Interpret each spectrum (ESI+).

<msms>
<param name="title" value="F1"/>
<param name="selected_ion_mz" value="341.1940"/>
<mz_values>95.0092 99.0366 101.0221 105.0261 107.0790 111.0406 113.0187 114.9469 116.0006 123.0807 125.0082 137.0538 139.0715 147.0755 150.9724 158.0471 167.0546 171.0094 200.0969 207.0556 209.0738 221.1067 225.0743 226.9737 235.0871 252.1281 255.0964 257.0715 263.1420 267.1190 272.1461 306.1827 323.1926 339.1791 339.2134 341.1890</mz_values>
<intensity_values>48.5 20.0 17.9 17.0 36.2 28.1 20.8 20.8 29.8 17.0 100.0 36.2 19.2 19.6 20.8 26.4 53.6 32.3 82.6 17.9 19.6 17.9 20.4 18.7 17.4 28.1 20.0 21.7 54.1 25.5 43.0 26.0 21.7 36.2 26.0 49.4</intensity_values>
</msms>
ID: Fragments with one fitting formula: 147.0755 C5H11N2O3+, 123.0807 C8H11O+. No formula scored well. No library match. RT = 3.1 min

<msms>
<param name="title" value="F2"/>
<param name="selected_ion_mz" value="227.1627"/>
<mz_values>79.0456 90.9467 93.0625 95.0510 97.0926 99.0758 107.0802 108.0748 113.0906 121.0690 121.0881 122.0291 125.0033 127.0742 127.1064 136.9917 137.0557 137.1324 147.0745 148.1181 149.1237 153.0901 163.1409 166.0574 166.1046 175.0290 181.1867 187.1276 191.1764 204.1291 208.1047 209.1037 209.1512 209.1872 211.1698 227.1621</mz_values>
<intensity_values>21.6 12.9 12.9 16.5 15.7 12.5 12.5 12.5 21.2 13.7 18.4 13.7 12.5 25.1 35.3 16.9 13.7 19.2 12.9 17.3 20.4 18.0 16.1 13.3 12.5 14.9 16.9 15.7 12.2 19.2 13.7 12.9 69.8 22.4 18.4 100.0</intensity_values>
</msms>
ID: Best ion formula, uncertain: C13H23O3+. A better scan would help confirm this. Much of the strong signal is not assigned to this ion. RT = 3.1 min

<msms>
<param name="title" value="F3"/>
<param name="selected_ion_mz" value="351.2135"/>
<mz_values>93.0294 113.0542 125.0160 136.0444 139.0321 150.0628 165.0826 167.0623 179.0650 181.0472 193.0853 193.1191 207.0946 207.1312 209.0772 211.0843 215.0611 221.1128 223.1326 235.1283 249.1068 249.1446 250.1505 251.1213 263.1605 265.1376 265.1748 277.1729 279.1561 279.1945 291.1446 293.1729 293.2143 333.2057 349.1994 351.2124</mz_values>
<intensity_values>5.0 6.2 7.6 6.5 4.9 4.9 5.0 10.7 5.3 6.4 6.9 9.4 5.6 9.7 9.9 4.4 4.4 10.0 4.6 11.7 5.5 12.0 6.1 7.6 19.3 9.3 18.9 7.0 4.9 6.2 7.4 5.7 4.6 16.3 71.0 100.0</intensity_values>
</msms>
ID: Formula candidates: C18H32NaO5+, score 0.13. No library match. RT = 3.2 min

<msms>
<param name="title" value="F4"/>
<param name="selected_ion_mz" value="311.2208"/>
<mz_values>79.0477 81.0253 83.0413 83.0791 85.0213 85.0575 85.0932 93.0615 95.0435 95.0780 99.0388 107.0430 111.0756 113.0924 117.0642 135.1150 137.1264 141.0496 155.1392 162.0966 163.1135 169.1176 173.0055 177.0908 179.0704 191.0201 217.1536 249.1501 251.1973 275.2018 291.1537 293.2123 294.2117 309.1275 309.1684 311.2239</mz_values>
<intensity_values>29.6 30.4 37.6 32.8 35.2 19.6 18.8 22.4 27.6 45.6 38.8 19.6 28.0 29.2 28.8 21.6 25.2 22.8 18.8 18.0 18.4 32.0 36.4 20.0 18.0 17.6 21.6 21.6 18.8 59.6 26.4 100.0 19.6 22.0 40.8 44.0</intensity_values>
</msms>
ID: Best ion formula, uncertain: C18H31O4+. Much of the strong signal is not assigned to this ion. RT = 3.2 min

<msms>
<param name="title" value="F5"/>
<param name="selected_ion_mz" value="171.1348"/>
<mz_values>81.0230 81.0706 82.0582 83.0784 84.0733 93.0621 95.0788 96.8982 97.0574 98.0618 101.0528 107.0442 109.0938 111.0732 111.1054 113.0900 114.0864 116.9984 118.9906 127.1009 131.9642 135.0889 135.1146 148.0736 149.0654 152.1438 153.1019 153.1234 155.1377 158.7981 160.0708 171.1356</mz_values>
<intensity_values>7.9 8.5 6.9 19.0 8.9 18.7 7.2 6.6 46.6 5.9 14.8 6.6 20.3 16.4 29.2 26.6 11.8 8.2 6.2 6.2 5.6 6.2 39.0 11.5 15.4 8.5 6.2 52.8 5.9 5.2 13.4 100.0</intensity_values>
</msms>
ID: Precursor loses H2O to 153.1234, 2 H2O to 135.1146. No formula scored well. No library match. RT = 3.1 min

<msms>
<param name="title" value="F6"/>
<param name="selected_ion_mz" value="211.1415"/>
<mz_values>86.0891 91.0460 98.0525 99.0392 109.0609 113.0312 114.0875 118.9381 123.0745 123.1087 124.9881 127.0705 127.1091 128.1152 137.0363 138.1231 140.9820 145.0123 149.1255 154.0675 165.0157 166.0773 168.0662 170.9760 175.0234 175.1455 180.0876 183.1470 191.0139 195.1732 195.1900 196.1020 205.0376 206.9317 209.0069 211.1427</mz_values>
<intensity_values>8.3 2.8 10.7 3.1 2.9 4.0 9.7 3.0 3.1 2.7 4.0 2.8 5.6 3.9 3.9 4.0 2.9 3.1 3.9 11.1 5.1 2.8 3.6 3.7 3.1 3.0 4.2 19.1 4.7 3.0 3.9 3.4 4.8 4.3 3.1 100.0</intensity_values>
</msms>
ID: Precursor loses CO to 183.1470. No formula scored well. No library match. RT = 3.4 min

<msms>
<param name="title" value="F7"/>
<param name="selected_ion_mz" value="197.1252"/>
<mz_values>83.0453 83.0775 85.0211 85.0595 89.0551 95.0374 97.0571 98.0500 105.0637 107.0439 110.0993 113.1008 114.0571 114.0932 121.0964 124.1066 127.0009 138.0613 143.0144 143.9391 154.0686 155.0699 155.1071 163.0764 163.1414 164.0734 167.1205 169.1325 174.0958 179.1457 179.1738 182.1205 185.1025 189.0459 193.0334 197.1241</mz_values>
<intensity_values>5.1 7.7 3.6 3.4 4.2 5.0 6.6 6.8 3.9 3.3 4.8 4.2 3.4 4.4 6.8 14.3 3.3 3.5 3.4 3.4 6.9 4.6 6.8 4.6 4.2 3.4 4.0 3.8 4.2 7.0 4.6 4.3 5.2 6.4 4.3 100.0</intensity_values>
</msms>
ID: Fragments with one fitting formula: 121.0964 C4H13N2O2+. No formula scored well. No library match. RT = 3.2 min

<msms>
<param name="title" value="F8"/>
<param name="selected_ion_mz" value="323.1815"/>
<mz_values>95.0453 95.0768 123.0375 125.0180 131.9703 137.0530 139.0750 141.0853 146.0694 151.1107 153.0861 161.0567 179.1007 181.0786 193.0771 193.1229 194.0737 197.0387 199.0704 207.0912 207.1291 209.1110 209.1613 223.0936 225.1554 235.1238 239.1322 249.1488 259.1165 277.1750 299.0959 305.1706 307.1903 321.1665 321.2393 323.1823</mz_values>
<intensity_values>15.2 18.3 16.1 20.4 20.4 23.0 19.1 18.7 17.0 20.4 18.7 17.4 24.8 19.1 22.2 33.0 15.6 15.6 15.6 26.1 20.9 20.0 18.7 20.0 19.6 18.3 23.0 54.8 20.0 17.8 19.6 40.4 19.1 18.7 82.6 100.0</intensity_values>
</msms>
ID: Precursor loses H2O to 305.1706, CH2O2 to 277.1750. No formula scored well. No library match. RT = 3.2 min

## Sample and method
Study organism: Homo sapiens
MS platform: maXis
Preparation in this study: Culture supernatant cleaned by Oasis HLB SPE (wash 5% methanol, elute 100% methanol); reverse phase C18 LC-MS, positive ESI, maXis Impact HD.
Sample metadata: medium: tryptic soy broth; method: C18 reverse phase, positive ESI, maXis Impact HD; setting: aerobic; extract: SPE, 100% methanol elution; material: culture supernatant
Project: HMP cultures full set
MassIVE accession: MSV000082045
